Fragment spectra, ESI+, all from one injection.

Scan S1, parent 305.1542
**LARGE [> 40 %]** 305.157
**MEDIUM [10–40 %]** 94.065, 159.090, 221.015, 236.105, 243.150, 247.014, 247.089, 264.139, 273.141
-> Tentative composition C12H26NaO7+. This ion alone may not settle the call. Some main peaks are unassigned, so the spectrum may be mixed. Retention time: 2.6 min.

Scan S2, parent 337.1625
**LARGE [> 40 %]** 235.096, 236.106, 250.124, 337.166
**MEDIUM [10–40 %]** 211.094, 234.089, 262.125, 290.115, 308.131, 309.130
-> Losses from the precursor: C2H4 to 309.130. Retention time: 3.6 min.

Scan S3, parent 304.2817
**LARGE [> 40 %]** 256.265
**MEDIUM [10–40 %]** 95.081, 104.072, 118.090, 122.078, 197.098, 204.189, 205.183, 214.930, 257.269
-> Tentative composition C17H38NO3+. This scan alone may not settle the call. Estimated probability 0.80. Retention time: 5.7 min.
Ranked candidates for C17H37NO3 [M+H]+: N,N-bis(2-hydroxyethyl)tridecan-1-amine oxide, CCCCCCCCCCCCC[N+]([O-])(CCO)CCO (0.48) | none of these (0.52)
Peak assignments: 256.265 C16H34NO+ (CH4O2 lost) | 104.072 C4H10NO2+

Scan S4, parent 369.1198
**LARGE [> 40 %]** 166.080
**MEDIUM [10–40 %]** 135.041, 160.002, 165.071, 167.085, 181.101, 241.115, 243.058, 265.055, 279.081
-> Tentative composition C21H22O4P+. This scan alone may not settle the call. Retention time: 8.2 min.

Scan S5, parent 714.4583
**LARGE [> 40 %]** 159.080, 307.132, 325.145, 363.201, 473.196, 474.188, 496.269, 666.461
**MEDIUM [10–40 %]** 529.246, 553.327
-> Losses from the precursor: CH4S to 666.461. Retention time: 9.2 min.

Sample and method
MS platform: impact
Run details: material: sea surface water; extract: C18 solid-phase filter; method: injection 20 uL
Dataset: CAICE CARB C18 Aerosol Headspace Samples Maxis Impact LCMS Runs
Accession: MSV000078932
